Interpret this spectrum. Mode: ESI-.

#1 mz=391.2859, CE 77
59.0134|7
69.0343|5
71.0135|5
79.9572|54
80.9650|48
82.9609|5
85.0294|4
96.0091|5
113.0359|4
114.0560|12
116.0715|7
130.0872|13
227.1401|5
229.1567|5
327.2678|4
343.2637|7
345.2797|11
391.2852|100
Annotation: The ion is C24H39O4-. This scan alone may not settle the call. Some main peaks are unassigned, so the spectrum may be mixed. The spectrum may be mixed. It comes off at 4.9 min.

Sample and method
Organism listed for the study: Mus musculus
Acquired on: Thermo Q Exactive Orbitrap
Preparation in this study: Stool homogenized in 50% acetonitrile, extracted with cold methanol containing labelled internal standards; 10 uL injected on HILIC (ZIC-pHILIC) LC-MS, Q Exactive Orbitrap, full scan with polarity switching, 85-1275 m/z; IDEOM processing.
This injection: chromatography: HILIC; Merck SeQuant ZIC-pHILIC (150 x 2.1mm,5um); material: Feces
Dataset: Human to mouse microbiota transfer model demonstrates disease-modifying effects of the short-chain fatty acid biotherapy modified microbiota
